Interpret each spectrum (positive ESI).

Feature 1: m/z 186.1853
strong (>30%): 186.1854 [precursor]
medium (5-30%): 57.0706 [C4H9+] 72.9378 74.0606 [C3H8NO+] 88.0762 [C4H10NO+ loss of C7H14] 90.9481 102.0917 [C5H12NO+ loss of C6H12] 113.9641
weak (<5%): 55.9350 69.0704 [C5H9+] 71.0860 [C5H11+] 110.0985 116.1073 [C6H14NO+ loss of C5H10] 131.9741
[M+H]+ of C11H23NO; a weak lead is undecanamide, CCCCCCCCCCC(N)=O or something close to it. Eluted at 10.9 min.
Possible structures for C11H23NO [M+H]+ (probability): undecanamide, CCCCCCCCCCC(N)=O (0.69); none of these (0.31)

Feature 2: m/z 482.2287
strong (>30%): 152.0706 [C8H10NO2+] 194.0809 [C10H12NO3+] 229.1331 289.1542 301.1548 [C17H21N2O3+]
medium (5-30%): 134.0603 [C8H8NO+] 224.2566 271.1430
weak (<5%): 56.9230 149.1012 166.0872 [C9H12NO2+] 482.2285 [precursor]
C26H32N3O6+; most likely C26H31N3O6 as [M+H]+. No structure assigned. Eluted at 11.0 min.

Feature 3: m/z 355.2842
strong (>30%): 67.0548 [C5H7+] 73.0474 81.0704 [C6H9+] 91.0579 95.0859 [C7H11+] 109.1016 [C8H13+] 285.0095
medium (5-30%): 69.0704 [C5H9+] 83.0858 [C6H11+] 121.1012 [C9H13+] 149.1324 [C11H17+] 245.2259 263.2366 268.9792
Composition C21H39O4+; not identified further. Class: Glycerolipids. Eluted at 11.1 min.

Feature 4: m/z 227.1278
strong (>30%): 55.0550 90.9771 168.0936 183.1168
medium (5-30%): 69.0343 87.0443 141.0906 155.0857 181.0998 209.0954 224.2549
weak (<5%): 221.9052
C12H19O4+; most likely C12H18O4 as [M+H]+. No structure assigned. Much of the strong signal is not assigned to this ion. Eluted at 11.1 min.

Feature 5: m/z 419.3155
strong (>30%): 57.0705 71.0861 85.1017 149.0232
medium (5-30%): 83.0781 96.0814 123.8293 158.9645 219.1289 219.1539 230.2196 303.3366 409.3636
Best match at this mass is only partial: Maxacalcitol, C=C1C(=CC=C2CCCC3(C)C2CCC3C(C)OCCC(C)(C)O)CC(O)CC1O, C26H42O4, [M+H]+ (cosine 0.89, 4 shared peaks). Formula candidates: C26H43O4+ 0.90. The first would be C26H42O4 as [M+H]+. Assuming C26H43O4+: fragment formulas: 149.0232 C8H5O3+, 85.1017 C6H13+, 71.0861 C5H11+, 57.0705 C4H9+. Eluted at 11.2 min.

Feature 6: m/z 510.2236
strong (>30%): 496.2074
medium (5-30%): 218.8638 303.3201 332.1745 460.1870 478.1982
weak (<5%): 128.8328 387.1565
Ion formula probably C27H32N3O7+. Eluted at 11.2 min.

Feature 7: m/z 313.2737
strong (>30%): 57.0342 [C3H5O+] 57.0706 [C4H9+] 71.0862 [C5H11+] 85.1017 [C6H13+] 95.0859 [C7H11+] 313.2729 [precursor]
medium (5-30%): 67.0549 [C5H7+] 69.0706 [C5H9+] 81.0703 [C6H9+] 83.0860 [C6H11+] 97.1014 [C7H13+] 109.1016 [C8H13+] 169.1010 267.2109
Likely the lipid MG 16:0 (C19H38O4, [M+H-H2O]+). Eluted at 11.2 min.

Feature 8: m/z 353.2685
strong (>30%): 67.0549 [C5H7+] 79.0548 [C6H7+] 81.0704 [C6H9+] 93.0704 [C7H9+] 95.0860 [C7H11+] 107.0859 [C8H11+] 109.1016 [C8H13+] 121.1015 [C9H13+] 123.1171 [C9H15+] 135.1170 [C10H15+] 149.1326 [C11H17+] 261.2213 [C18H29O+ loss of C3H8O3]
medium (5-30%): 131.0858 [C10H11+] 173.1326 [C13H17+]
Tentatively the lipid MG 18:3 (C21H36O4, [M+H]+). Eluted at 11.3 min.

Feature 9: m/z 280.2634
strong (>30%): 55.0549 [C4H7+] 67.0549 [C5H7+] 69.0705 [C5H9+] 81.0704 [C6H9+] 83.0861 [C6H11+] 95.0860 [C7H11+] 97.1017 [C7H13+] 109.1016 [C8H13+] 133.1010 [C10H13+] 245.2268 [C18H29+ loss of H2O + NH3] 263.2363
medium (5-30%): 57.0706 [C4H9+] 93.0703 [C7H9+] 123.1168 [C9H15+]
Tentatively the lipid FA 18:2 amide (C18H33NO, [M+H]+). Eluted at 11.3 min.

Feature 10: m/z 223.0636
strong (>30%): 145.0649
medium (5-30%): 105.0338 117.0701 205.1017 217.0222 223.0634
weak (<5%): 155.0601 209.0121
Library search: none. Formula: undetermined. Fragments with one fitting formula: 145.0649 C10H9O+, 117.0701 C9H9+. Eluted at 11.3 min.

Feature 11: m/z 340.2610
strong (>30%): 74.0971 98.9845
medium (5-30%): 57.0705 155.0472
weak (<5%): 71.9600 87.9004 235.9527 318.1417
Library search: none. Formula: undetermined. Fragments with one fitting formula: 74.0971 C4H12N+, 57.0705 C4H9+. Eluted at 11.5 min.

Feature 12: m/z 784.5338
strong (>30%): 524.5038 [C33H66NO3+]
medium (5-30%): 55.0551 [C4H7+] 57.0704 [C4H9+] 67.0548 [C5H7+] 69.0705 [C5H9+] 81.0704 [C6H9+] 95.0860 [C7H11+] 97.1015 [C7H13+] 266.2839 284.2950 [C18H38NO+] 303.3142 476.4836 [C32H62NO+] 506.4923 600.9131
Likely the lipid PI-Cer 33:0;O3 (C39H78NO12P, [M+H]+). Eluted at 11.7 min.

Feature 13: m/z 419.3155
strong (>30%): 57.0706 71.0862 85.1017 149.0234
weak (<5%): 88.9176 327.8564
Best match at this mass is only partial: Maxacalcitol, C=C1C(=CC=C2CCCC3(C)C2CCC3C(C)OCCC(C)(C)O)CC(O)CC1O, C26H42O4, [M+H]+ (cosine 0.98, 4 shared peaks). Formula candidates: C26H43O4+ 0.85. The first would be C26H42O4 as [M+H]+. Assuming C26H43O4+: main product ions: 149.0234 C8H5O3+, 85.1017 C6H13+, 71.0862 C5H11+, 57.0706 C4H9+. Eluted at 11.8 min.

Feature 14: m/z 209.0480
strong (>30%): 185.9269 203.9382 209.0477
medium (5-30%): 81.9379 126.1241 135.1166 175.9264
Reads as inorganic or metal-containing ion. A better scan would help confirm this. Eluted at 11.8 min.

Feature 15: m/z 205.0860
strong (>30%): 149.0234 [C8H5O3+ loss of C4H8]
medium (5-30%): 57.0706 [C4H9+]
weak (<5%): 121.0286 [C7H5O2+ loss of C5H8O]
[M+H-H2O]+ of C12H14O4; best candidate, uncertain: Monobutyl phthalate, CCCCOC(=O)c1ccccc1C(=O)O. Class: Benzene and substituted derivatives. Eluted at 12.0 min.
Possible structures for C12H14O4 [M+H-H2O]+ (probability): Monobutyl phthalate, CCCCOC(=O)c1ccccc1C(=O)O (0.55); none of these (0.45)

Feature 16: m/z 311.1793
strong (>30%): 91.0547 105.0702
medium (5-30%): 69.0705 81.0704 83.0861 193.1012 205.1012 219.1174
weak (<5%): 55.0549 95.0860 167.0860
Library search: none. Formula candidates: C24H23+ 0.87. Assuming C24H23+: fragments: 219.1174 C17H15+, 205.1012 C16H13+, 193.1012 C15H13+, 167.0860 C13H11+, 105.0702 C8H9+, 95.0860 C7H11+, 91.0547 C7H7+, 83.0861 C6H11+, 81.0704 C6H9+, 69.0705 C5H9+, 55.0549 C4H7+. Eluted at 12.0 min.

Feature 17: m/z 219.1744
strong (>30%): 219.1743 [precursor]
medium (5-30%): 93.0705 [C7H9+] 107.0862 [C8H11+] 109.1010 [C8H13+] 119.0858 [C9H11+] 121.1016 [C9H13+ loss of C6H10O] 135.1174 [C10H15+ loss of C5H8O] 145.1020 [C11H13+ loss of C4H10O] 177.1645 [C13H21+ loss of C2H2O] 203.1436 [C14H19O+ loss of CH4] 204.0940
weak (<5%): 95.0861 [C7H11+]
C15H23O+; most likely C15H22O as [M+H]+. No structure assigned. Eluted at 12.1 min.

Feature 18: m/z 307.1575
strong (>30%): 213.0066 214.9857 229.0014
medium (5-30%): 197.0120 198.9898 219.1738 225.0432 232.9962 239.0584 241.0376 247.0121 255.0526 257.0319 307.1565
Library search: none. Formula: undetermined. Eluted at 12.1 min.

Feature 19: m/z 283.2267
strong (>30%): 81.0704 [C6H9+] 85.1018 [C6H13+] 95.0859 [C7H11+] 113.0963 [C7H13O+] 125.0964 [C8H13O+] 155.1070 [C9H15O2+] 268.9780
medium (5-30%): 55.0186 [C3H3O+] 67.0550 [C5H7+] 69.0706 [C5H9+] 93.0704 [C7H9+] 97.1015 [C7H13+] 109.1015 [C8H13+] 121.1015 [C9H13+]
Composition C17H31O3+; not identified further. Eluted at 12.1 min.

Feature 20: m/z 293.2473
strong (>30%): 67.0549 [C5H7+] 81.0704 [C6H9+] 95.0860 [C7H11+] 109.1015 [C8H13+]
medium (5-30%): 69.0703 [C5H9+] 79.0547 [C6H7+] 83.0860 [C6H11+] 93.0702 [C7H9+] 107.0858 [C8H11+] 121.1012 [C9H13+] 123.1173 [C9H15+] 137.1323 [C10H17+] 159.1164 [C12H15+] 160.1333
Tentatively the lipid FA 18:3 methyl ester (C19H32O2, [M+H]+). Eluted at 12.2 min.

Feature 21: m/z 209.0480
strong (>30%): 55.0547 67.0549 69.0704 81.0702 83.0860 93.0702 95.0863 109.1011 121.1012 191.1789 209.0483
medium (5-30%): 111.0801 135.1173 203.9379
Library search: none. Formula: undetermined. Fragments with one fitting formula: 93.0702 C7H9+, 83.0860 C6H11+, 81.0702 C6H9+, 69.0704 C5H9+, 67.0549 C5H7+, 55.0547 C4H7+. Eluted at 12.2 min.

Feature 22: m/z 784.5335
strong (>30%): 524.5038 [C33H66NO3+]
medium (5-30%): 60.0449 [C2H6NO+] 67.0547 [C5H7+] 69.0704 [C5H9+] 81.0704 [C6H9+] 83.0862 [C6H11+] 95.0859 [C7H11+] 97.1017 [C7H13+] 266.2841 [C18H36N+] 284.2946 303.3455 476.4821 506.4921
weak (<5%): 488.4788
Likely the lipid PI-Cer 33:0;O3 (C39H78NO12P, [M+H]+). Eluted at 12.2 min.

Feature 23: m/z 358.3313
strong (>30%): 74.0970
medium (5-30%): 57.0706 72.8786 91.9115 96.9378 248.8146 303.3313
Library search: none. Formula candidates: C21H44NO3+ 0.42. Fragments with one fitting formula: 74.0970 C4H12N+. Eluted at 12.3 min.

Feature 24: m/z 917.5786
strong (>30%): 503.2467 [C32H31N4O2+] 551.2654 [C33H35N4O4+] 565.2466 [C33H33N4O5+] 579.2559 639.2822 [C36H39N4O7+]
medium (5-30%): 303.3057 [C22H39+] 303.3483 465.2258 [C26H31N3O5+•] 479.2457 521.2497 552.2703 607.2499 885.5448 917.5862 [precursor]
Ion formula probably C56H77N4O7+. Eluted at 12.4 min.
Possible structures for C56H76N4O7 [M+H]+ (probability): C=Cc1c(C)c2cc3nc(c4c5nc(cc6[nH]c(cc1[nH]2)c(C)c6CC)C(C)=C5C(=O)OC4(OC)C(=O)OC)C(CCC(=O)OCC=C(C)CCCC(C)CCCC(C)CCCC(C)C)C3C (0.27); C=Cc1c2[nH]c(c1C)C=C1N=C(C(=C(O)C(=O)OC)C3=NC(=CC4=NC(=C2)C(C)=C4CC)C(C)=C3C(=O)OC)C(CCC(=O)OCC=C(C)CCCC(C)CCCC(C)CCCC(C)C)C1C (0.04); none of these (0.69)

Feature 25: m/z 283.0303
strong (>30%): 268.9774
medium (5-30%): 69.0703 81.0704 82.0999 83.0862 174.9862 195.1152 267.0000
Reads as inorganic or metal-containing ion. A better scan would help confirm this. Eluted at 12.4 min.

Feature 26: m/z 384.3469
strong (>30%): 74.0971 [C4H12N+]
medium (5-30%): 57.0705 [C4H9+] 120.9258 150.8770 303.3099 303.3459 311.8632 357.6720
Composition C23H46NO3+; not identified further. A better scan would help confirm this. Eluted at 12.5 min.

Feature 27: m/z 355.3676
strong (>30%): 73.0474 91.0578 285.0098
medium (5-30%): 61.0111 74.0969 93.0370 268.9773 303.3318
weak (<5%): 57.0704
Reads as siloxane background ion. Eluted at 12.6 min.

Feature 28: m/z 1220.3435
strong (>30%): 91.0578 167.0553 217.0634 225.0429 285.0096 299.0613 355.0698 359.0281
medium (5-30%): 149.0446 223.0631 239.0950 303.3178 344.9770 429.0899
Reads as siloxane background ion. Eluted at 12.6 min.

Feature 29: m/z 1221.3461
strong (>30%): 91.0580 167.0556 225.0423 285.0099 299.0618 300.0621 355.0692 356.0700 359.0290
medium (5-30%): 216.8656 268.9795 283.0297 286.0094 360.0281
Reads as siloxane background ion. Eluted at 12.7 min.

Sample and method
Organism: Trichormus variabilis ATCC 29413
MS platform: Q Exactive HF
Study design: A panel of cyanobacterial strains was grown and sampled as culture supernatant (solid-phase extracted) and as cell pellet extract for non-targeted LC-MS/MS metabolomics. The study supports a native metabolomics screen for chymotrypsin-binding protease inhibitors. Blanks, a medium control and a QC are included.
Method: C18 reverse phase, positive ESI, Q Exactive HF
Title: Native metabolomics cyanobacteria protease screen
